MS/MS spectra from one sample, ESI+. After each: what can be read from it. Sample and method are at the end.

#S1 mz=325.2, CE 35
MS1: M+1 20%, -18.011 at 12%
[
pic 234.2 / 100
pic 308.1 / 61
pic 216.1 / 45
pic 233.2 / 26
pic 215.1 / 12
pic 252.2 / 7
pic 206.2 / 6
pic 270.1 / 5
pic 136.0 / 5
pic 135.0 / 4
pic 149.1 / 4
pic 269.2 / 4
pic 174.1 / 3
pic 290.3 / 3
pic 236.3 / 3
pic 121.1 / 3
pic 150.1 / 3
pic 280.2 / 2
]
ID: Best ion formula, uncertain: C19H33O4+. This spectrum alone may not be enough to confirm it. Elutes at 5248 s.

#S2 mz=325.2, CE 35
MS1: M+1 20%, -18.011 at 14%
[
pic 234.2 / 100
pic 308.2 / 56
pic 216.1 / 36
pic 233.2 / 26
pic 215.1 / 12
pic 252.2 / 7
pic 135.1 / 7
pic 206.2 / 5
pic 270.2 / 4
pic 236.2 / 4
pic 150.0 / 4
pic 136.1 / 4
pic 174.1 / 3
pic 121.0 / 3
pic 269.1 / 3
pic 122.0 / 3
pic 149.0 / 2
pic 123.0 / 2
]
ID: Best ion formula, uncertain: C19H33O4+. This spectrum alone may not be enough to confirm it. Elutes at 5253 s.

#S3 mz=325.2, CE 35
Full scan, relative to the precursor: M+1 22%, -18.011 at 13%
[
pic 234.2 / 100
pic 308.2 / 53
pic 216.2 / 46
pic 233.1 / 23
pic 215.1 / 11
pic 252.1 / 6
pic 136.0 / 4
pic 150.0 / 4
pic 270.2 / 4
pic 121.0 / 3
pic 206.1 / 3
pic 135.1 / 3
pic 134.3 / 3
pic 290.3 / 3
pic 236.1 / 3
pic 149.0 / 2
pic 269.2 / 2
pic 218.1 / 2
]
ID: Best ion formula, uncertain: C19H33O4+. This spectrum alone may not be enough to confirm it. Elutes at 5258 s.

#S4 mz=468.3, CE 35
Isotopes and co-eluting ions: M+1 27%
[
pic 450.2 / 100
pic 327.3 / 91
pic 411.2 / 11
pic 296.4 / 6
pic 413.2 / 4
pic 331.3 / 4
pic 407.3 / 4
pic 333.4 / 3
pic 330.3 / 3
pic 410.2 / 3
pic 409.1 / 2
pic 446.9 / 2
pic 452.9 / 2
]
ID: Best ion formula, uncertain: C22H47NO7P+. This spectrum alone may not be enough to confirm it. Elutes at 5258 s.

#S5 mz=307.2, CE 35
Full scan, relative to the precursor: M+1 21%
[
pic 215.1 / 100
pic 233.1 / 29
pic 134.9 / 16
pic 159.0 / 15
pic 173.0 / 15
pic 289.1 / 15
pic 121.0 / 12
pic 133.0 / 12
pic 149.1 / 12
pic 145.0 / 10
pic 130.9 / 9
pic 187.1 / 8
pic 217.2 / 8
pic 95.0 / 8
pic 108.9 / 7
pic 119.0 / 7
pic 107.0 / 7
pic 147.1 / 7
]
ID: Best ion formula, uncertain: C19H31O3+. This spectrum alone may not be enough to confirm it. Elutes at 5259 s.

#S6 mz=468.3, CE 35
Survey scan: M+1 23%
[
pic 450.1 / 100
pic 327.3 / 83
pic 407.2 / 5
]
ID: Best ion formula, uncertain: C22H47NO7P+. This spectrum alone may not be enough to confirm it. Elutes at 5262 s.

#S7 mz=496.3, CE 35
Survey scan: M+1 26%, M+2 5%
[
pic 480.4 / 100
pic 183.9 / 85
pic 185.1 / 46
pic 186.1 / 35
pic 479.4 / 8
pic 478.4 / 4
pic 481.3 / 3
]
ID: Best ion formula, uncertain: C24H51NO7P+. This spectrum alone may not be enough to confirm it. Elutes at 5263 s.

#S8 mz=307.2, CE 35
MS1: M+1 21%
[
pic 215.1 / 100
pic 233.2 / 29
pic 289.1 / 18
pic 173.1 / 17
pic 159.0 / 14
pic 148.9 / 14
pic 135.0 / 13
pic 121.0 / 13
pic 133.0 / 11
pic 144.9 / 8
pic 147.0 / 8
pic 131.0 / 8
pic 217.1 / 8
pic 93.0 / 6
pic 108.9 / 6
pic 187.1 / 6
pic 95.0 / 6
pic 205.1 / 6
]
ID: Best ion formula, uncertain: C19H31O3+. This spectrum alone may not be enough to confirm it. Elutes at 5263 s.

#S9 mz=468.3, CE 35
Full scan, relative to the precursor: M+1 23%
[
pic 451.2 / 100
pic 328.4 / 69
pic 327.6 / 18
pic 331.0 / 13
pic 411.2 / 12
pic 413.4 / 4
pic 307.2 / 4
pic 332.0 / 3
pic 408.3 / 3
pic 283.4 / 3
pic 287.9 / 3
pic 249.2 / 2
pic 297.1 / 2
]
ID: Best ion formula, uncertain: C22H47NO7P+. This spectrum alone may not be enough to confirm it. Elutes at 5268 s.

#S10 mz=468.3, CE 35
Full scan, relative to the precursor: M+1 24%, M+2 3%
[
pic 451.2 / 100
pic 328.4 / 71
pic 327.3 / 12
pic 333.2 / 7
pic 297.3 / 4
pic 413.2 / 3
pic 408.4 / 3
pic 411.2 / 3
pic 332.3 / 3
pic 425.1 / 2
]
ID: Best ion formula, uncertain: C22H47NO7P+. This spectrum alone may not be enough to confirm it. Elutes at 5271 s.

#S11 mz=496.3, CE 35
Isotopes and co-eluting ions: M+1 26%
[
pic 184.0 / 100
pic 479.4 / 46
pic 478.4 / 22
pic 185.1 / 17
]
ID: Best ion formula, uncertain: C24H51NO7P+. This spectrum alone may not be enough to confirm it. Elutes at 5274 s.

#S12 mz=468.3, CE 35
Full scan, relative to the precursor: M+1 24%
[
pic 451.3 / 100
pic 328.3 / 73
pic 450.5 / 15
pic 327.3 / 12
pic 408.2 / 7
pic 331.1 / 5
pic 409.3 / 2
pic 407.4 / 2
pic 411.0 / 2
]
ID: Best ion formula, uncertain: C22H47NO7P+. This spectrum alone may not be enough to confirm it. Elutes at 5275 s.

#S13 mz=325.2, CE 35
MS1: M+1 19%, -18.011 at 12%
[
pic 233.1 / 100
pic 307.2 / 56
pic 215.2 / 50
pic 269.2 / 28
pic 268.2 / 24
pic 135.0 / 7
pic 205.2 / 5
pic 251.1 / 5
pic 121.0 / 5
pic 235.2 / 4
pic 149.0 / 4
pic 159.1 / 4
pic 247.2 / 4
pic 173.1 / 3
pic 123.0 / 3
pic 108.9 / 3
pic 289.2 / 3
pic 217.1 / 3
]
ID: Best ion formula, uncertain: C19H33O4+. This spectrum alone may not be enough to confirm it. Elutes at 5275 s.

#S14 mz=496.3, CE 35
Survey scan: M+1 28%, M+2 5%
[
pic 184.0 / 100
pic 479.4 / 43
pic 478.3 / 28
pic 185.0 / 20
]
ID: Best ion formula, uncertain: C24H51NO7P+. This spectrum alone may not be enough to confirm it. Estimated probability 0.83. Elutes at 5279 s.

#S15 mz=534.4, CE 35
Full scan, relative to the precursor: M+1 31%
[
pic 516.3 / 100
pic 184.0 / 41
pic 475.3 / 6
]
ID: Best ion formula, uncertain: C27H53NO7P+. This spectrum alone may not be enough to confirm it. Elutes at 5279 s.

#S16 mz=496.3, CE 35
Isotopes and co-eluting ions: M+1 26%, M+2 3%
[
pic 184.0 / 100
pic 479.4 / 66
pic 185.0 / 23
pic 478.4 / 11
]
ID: Best ion formula, uncertain: C24H51NO7P+. This spectrum alone may not be enough to confirm it. Elutes at 5284 s.

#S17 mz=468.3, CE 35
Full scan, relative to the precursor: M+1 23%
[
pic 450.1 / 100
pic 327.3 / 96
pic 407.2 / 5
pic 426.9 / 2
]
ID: Best ion formula, uncertain: C22H47NO7P+. This spectrum alone may not be enough to confirm it. Elutes at 5295 s.

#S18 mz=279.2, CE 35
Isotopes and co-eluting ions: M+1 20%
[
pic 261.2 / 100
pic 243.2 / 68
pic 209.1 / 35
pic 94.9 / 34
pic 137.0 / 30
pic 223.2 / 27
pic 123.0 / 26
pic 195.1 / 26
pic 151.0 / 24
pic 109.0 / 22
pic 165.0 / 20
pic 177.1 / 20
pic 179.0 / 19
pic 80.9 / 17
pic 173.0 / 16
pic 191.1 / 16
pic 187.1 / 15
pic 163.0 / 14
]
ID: Best ion formula, uncertain: C18H31O2+. This spectrum alone may not be enough to confirm it. Elutes at 5295 s.

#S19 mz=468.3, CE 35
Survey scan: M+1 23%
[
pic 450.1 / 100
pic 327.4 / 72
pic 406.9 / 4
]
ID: Best ion formula, uncertain: C22H47NO7P+. This spectrum alone may not be enough to confirm it. Elutes at 5300 s.

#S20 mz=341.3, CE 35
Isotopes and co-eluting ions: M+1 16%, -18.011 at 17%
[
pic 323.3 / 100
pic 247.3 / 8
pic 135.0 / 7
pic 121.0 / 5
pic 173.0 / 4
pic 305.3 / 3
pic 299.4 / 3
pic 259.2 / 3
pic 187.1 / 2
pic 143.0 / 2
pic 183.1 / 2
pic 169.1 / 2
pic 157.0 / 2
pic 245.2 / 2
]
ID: Best ion formula, uncertain: C23H33O2+. This spectrum alone may not be enough to confirm it. Elutes at 5305 s.

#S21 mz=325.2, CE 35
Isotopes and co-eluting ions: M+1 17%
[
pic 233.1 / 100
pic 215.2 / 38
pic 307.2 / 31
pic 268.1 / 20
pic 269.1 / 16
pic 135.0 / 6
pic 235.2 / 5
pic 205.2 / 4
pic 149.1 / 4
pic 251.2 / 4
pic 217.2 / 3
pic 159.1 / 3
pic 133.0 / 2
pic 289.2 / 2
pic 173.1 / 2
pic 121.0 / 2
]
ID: Best ion formula, uncertain: C19H33O4+. This spectrum alone may not be enough to confirm it. Elutes at 5308 s.

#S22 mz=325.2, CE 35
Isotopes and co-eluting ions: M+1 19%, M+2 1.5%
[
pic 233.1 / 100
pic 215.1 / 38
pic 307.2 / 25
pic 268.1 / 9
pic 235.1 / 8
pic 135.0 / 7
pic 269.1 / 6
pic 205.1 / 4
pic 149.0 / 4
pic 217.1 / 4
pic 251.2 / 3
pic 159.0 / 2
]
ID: Best ion formula, uncertain: C19H33O4+. This spectrum alone may not be enough to confirm it. Elutes at 5312 s.

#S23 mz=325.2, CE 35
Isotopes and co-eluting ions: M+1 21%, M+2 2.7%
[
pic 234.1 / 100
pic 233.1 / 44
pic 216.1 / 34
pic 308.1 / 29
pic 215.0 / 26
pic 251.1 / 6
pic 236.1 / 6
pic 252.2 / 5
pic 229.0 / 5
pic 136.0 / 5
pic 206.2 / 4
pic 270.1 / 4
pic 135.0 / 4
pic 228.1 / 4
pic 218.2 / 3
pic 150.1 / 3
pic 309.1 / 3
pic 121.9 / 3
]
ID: Best ion formula, uncertain: C19H33O4+. This spectrum alone may not be enough to confirm it. Elutes at 5317 s.

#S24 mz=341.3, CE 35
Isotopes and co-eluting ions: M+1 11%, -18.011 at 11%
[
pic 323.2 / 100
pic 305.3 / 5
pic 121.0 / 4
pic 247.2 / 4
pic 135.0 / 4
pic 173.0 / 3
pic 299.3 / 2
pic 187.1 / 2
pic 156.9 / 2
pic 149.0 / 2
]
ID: Best ion formula, uncertain: C23H33O2+. This spectrum alone may not be enough to confirm it. Elutes at 5317 s.

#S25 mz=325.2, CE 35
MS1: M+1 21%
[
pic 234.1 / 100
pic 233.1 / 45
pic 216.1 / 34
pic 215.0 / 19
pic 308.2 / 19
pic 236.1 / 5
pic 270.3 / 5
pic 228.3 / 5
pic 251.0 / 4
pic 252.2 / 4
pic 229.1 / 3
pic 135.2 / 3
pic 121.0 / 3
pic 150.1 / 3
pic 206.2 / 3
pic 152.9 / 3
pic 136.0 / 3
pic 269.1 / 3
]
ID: Best ion formula, uncertain: C19H33O4+. This spectrum alone may not be enough to confirm it. Elutes at 5321 s.

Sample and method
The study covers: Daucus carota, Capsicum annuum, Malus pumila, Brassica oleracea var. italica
Instrument: LTQ-FT (Thermo Fisher Scientific)
Run details: tissue: stalk and floret; organism: Brassica oleracea var. italica; isolate: KDRI2022_SE62_KP002
Study: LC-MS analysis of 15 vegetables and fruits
